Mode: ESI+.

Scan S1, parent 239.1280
91.0537 8 C7H7+
93.0715 8 C7H9+
104.9986 7
105.0357 37
121.1007 11 C9H13+
123.0845 8
139.1112 5 C9H15O+
163.0338 9
163.0753 100 C10H11O2+ (C3H8O2 lost)
164.0803 19
193.1080 7
223.1340 7
223.1727 8
239.1263 13 C13H19O4+ precursor
Interpretation: Likely formula C13H18O4 ([M+H]+, ion C13H19O4+). This scan alone may not settle the call. Estimated probability 0.93. RT = 242 s.
Possible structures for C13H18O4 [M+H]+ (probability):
1-(2-hydroxypropoxy)propan-2-yl benzoate, CC(O)COCC(C)OC(=O)c1ccccc1, p=17%
1-(1-hydroxypropan-2-yloxy)propan-2-yl benzoate, CC(CO)OCC(C)OC(=O)c1ccccc1, p=8%
2-(2-hydroxypropoxy)propyl benzoate, CC(O)COC(C)COC(=O)c1ccccc1, p=8%
3-(3-hydroxypropoxy)propyl benzoate, O=C(OCCCOCCCO)c1ccccc1, p=5%
2-(1-hydroxypropan-2-yloxy)propyl benzoate, CC(CO)OC(C)COC(=O)c1ccccc1, p=4%
none of these, p=58%

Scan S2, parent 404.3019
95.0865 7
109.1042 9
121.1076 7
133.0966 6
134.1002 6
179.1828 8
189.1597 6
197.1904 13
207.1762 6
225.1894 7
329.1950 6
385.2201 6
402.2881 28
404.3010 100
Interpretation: Low-mass fragments fit 95.0865 C7H11+. RT = 242 s

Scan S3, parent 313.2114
84.0452 9 C4H6NO+
123.1153 10 C9H15+
129.0647 13 C5H9N2O2+
130.0510 28 C5H8NO3+
147.0784 15 C5H11N2O3+
158.0809 29 C7H12NO3+
167.1416 23 C11H19O+
172.9729 9
184.1713 15 C11H22NO+
212.2018 31 C13H26NO+
289.0742 11
295.1961 11
296.1830 12 C16H26NO4+ (NH3 lost)
313.2107 100 C16H29N2O4+ precursor
Interpretation: Likely formula C16H28N2O4 ([M+H]+, ion C16H29N2O4+). Estimated probability 0.80. RT = 256 s

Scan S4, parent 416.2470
85.0296 9 C4H5O2+
99.0812 12 C6H11O+
145.1011 13 C11H13+
151.1097 7
162.1399 7
179.1401 9
189.1627 7 C14H21+
235.1700 8
241.1970 8
277.2142 23 C18H29O2+
295.2240 23 C18H31O3+
296.2263 9
414.2841 36
416.2464 100 C21H38NO5S+ precursor
Interpretation: Likely formula C21H37NO5S ([M+H]+, ion C21H38NO5S+). This scan alone may not settle the call. Estimated probability 0.89. RT = 251 s

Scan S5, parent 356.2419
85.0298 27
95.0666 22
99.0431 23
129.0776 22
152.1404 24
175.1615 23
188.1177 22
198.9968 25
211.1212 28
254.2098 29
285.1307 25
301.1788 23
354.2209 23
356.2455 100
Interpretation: Tentative composition C19H34NO5+. The call may need more than this one scan. Much of the strong signal is not assigned to this ion. RT = 253 s

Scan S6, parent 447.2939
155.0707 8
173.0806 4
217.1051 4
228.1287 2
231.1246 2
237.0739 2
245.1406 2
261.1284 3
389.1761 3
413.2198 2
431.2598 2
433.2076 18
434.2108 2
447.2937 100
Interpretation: Tentative composition C21H44NaO8+. This ion alone may not settle the call. RT = 243 s

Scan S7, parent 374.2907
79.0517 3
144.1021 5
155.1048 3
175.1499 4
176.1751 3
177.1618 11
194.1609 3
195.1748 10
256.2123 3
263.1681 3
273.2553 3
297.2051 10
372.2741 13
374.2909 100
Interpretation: Tentative formulas, best first: C20H40NO5+ (55% of fragment height). Assuming C20H40NO5+: fragment formulas: 297.2051 C17H29O4+, 195.1748 C13H23O+, 177.1618 C13H21+, 175.1499 C13H19+, 155.1048 C9H15O2+. RT = 257 s

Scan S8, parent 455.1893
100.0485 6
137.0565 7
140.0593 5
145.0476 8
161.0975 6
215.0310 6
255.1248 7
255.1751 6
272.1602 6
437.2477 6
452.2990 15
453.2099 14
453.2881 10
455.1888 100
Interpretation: Ion formula C20H32NaO10+; adduct and structure open. This ion alone may not settle the call. RT = 247 s

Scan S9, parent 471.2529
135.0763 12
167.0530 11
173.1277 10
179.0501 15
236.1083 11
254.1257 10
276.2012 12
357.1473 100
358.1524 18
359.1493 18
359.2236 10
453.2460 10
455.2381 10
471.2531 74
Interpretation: Losses from the precursor: H2O to 453.2460. Tentative formulas, best first: C23H39N2O6S+ (96% of fragment height). RT = 239 s

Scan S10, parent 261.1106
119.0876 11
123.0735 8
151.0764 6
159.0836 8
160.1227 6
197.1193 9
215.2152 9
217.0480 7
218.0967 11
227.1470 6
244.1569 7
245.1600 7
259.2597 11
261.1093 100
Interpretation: Tentative composition C13H18NaO4+. This ion alone may not settle the call. RT = 242 s

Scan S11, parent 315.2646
212.2004 100 C13H26NO+
213.2035 11
214.2076 2
255.1571 6
315.2651 16 C17H35N2O3+ precursor
Interpretation: Tentatively 2-[3-(decanoylamino)propyl-dimethylazaniumyl]acetate, CCCCCCCCCC(=O)NCCC[N+](C)(C)CC(=O)[O-] (C17H34N2O3, [M+H]+). Estimated probability 0.51. RT = 243 s.
Possible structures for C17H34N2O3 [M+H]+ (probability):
2-[3-(decanoylamino)propyl-dimethylazaniumyl]acetate, CCCCCCCCCC(=O)NCCC[N+](C)(C)CC(=O)[O-], p=51%
none of these, p=49%

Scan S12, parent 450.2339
155.0707 18 C8H11O3+
173.0816 13 C8H13O4+
193.1193 11
203.1199 9
217.1033 15 C17H13+
227.1277 11 C12H19O4+
236.0632 10
328.1772 10 C16H26NO6+
389.1852 13 C18H29O9+ (C2H7NO lost)
433.2062 100 C20H33O10+ (NH3 lost)
434.2047 17 C19H32NO10+ (CH4 lost)
448.2727 11
448.2965 16
450.2304 17 C20H36NO10+ precursor
Interpretation: Likely formula C20H32O10 ([M+NH4]+, ion C20H36NO10+). This scan alone may not settle the call. Estimated probability 0.91. RT = 246 s.
Possible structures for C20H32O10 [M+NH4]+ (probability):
1,4,7,14,17,20-hexaoxacyclohexacosane-8,13,21,26-tetrone, O=C1CCCCC(=O)OCCOCCOC(=O)CCCCC(=O)OCCOCCO1, p=45%
none of these, p=55%

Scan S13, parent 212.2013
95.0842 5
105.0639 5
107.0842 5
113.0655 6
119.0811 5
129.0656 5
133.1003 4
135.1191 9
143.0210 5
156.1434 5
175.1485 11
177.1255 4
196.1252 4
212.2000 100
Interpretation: Tentative composition C13H26NO+. This scan alone may not settle the call. RT = 242 s

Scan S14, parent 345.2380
101.0729 26
111.0794 20 C7H11O+
113.0590 20 C6H9O2+
130.0507 25 C5H8NO3+
147.0757 61 C5H11N2O3+
158.0829 25 C7H12NO3+
162.9167 16
181.1584 39 C12H21O+
198.1863 17 C12H24NO+
201.1499 17 C11H21O3+
310.1999 26 C17H28NO4+ (H2O + NH3 lost)
327.2276 83 C17H31N2O4+ (H2O lost)
328.2277 30
345.2384 100 C17H33N2O5+ precursor
Interpretation: Likely formula C17H32N2O5 ([M+H]+, ion C17H33N2O5+). This scan alone may not settle the call. Estimated probability 0.82. RT = 254 s

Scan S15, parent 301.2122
83.0605 10 C4H7N2+
101.0732 12
129.0672 26 C5H9N2O2+
130.0491 100 C5H8NO3+
137.1323 15 C10H17+
147.0772 37 C5H11N2O3+
155.1448 12 C10H19O+
156.1535 12
172.1659 19
223.1669 11 C9H23N2O4+ (C6H6 lost)
275.0629 10
283.2005 15 C15H27N2O3+ (H2O lost)
284.1878 19 C15H26NO4+ (NH3 lost)
301.2133 52 C15H29N2O4+ precursor
Interpretation: [M+H]+ of C15H28N2O4; probably Gln-C10:0, CCCCCCCCCC(=O)NC(CCC(N)=O)C(=O)O or a near isomer. Estimated probability 0.75. RT = 245 s.
Possible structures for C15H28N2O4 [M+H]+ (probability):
Gln-C10:0, CCCCCCCCCC(=O)NC(CCC(N)=O)C(=O)O, p=21%
none of these, p=79%

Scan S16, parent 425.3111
79.0535 15 C6H7+
115.0840 14
117.0923 99 C6H13O2+
118.0987 30
121.1019 15 C9H13+
135.1003 27 C6H15O3+
175.1336 100 C9H19O3+
184.0755 16
217.1619 25
237.0892 16
247.1727 17
251.1855 27 C12H27O5+
324.2184 15
425.3097 60 C21H45O8+ precursor
Interpretation: Likely PPG (7), CC(O)COC(C)COC(C)COC(C)COC(C)COC(C)COC(C)CO (C21H44O8, [M+H]+). Estimated probability 0.83. RT = 243 s.
Possible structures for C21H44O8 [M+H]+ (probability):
PPG (7), CC(O)COC(C)COC(C)COC(C)COC(C)COC(C)COC(C)CO, p=83%
none of these, p=17%

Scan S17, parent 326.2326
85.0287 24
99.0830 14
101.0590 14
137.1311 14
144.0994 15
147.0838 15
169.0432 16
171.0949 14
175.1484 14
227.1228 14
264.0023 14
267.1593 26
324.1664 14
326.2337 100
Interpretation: Tentative composition C18H32NO4+. RT = 250 s

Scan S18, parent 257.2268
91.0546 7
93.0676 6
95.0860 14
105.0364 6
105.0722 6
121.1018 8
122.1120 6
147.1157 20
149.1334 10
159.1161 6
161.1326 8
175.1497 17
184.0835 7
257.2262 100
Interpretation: Tentative composition C19H29+. RT = 254 s

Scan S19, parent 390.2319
99.0810 20 C6H11O+
107.0863 16 C8H11+
135.1169 22 C10H15+
213.1693 16 C13H25S+
233.1866 17
251.1960 48
252.2040 27
252.2831 20
254.1985 22
269.2093 25 C16H29O3+
272.2073 22 C15H30NOS+
277.2038 18
373.2073 23 C19H33O5S+ (NH3 lost)
390.2343 100 C19H36NO5S+ precursor
Interpretation: Likely formula C19H35NO5S ([M+H]+, ion C19H36NO5S+). This scan alone may not settle the call. Estimated probability 0.85. RT = 239 s

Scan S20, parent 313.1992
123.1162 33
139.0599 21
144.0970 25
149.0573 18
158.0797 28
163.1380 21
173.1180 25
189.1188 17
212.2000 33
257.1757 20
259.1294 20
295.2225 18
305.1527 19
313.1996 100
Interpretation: Tentative composition C15H30NaO5+. This ion alone may not settle the call. RT = 252 s

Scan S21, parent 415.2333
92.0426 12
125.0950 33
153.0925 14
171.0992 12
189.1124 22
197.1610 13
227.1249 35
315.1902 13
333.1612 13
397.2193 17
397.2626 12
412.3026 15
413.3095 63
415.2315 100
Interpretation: Ion formula C21H35O8+; adduct and structure open. This ion alone may not settle the call. Much of the strong signal is not assigned to this ion. RT = 257 s

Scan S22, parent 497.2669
125.0609 17 C7H9O2+
179.0505 19
179.1081 16
209.1553 20 C13H21O2+
217.0619 34
219.0799 16
219.1284 18
222.1473 19 C13H20NO2+
284.2538 18
365.1573 19
382.1791 19
383.1650 97
495.2641 20
497.2652 100 C25H41N2O6S+ precursor
Interpretation: [M+H]+ of C25H40N2O6S; probably LTD4, CCCCCC=CCC=CC=CC=CC(SCC(N)C(=O)NCC(=O)O)C(O)CCCC(=O)O or a near isomer. This scan alone may not settle the call. Estimated probability 0.80. RT = 254 s.
Possible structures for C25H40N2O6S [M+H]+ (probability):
LTD4, CCCCCC=CCC=CC=CC=CC(SCC(N)C(=O)NCC(=O)O)C(O)CCCC(=O)O, p=41%
14,15-LTD4 (LMFA03020032), CCCCCC(O)C(C=CC=CC=CCC=CCCCC(=O)O)SCC(N)C(=O)NCC(=O)O, p=5%
none of these, p=54%

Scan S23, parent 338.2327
79.0465 3
91.0538 3 C7H7+
93.0705 7 C7H9+
121.0606 3
129.0793 3
135.1168 10 C10H15+
149.1301 8
171.1265 3
177.1269 11 C12H17O+
183.0989 3
219.1709 3
244.1385 4
295.2301 5 C18H31O3+ (HNCO lost)
338.2324 100 C19H32NO4+ precursor
Interpretation: Tentative composition C19H32NO4+. Estimated probability 0.68. RT = 246 s

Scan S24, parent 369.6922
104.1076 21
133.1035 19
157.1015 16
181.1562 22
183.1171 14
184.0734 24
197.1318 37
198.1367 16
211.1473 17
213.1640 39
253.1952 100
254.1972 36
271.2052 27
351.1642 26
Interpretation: Low-mass fragments fit 104.1076 C5H14NO+. Often a marker: 104.1076 (choline); isomers are possible. RT = 239 s

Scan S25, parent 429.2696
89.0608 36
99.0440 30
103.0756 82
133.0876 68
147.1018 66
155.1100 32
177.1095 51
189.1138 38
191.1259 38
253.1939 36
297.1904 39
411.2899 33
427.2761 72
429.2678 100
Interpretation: Tentative composition C19H41O10+. RT = 239 s

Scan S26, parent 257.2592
212.2013 55 C13H26NO+ (C2H7N lost)
213.2040 7
257.2592 100 C15H33N2O+ precursor
Interpretation: Likely N-[3-(dimethylamino)propyl]decanamide, CCCCCCCCCC(=O)NCCCN(C)C (C15H32N2O, [M+H]+). Estimated probability 0.79. RT = 243 s.
Possible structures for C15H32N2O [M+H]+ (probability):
N-[3-(dimethylamino)propyl]decanamide, CCCCCCCCCC(=O)NCCCN(C)C, p=79%
none of these, p=21%

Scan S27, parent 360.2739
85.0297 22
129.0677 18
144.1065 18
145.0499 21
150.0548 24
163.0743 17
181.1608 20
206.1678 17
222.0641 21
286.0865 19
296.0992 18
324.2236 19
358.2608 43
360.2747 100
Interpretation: Tentative composition C19H38NO5+. This scan alone may not settle the call. RT = 253 s

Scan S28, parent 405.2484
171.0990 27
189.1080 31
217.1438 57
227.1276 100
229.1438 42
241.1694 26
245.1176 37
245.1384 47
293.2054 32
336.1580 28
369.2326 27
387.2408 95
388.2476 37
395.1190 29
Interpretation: Ion formula C20H37O8+; adduct and structure open. This scan alone may not settle the call. Much of the strong signal is not assigned to this ion. RT = 252 s

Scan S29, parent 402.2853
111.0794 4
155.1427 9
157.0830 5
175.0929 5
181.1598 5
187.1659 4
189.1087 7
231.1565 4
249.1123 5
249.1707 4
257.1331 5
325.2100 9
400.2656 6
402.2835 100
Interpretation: Tentative composition C21H40NO6+. This ion alone may not settle the call. RT = 243 s

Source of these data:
Source: Homo sapiens
Mass spectrometer: maXis
Study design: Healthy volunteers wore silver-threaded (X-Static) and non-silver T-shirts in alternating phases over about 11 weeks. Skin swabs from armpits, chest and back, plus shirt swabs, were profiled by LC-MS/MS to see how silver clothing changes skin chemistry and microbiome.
Time: Week 8
Material: skin swab, armpit
Method: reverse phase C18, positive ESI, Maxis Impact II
Clinical group: healthy
Dataset: Lululemon clothes study
Repository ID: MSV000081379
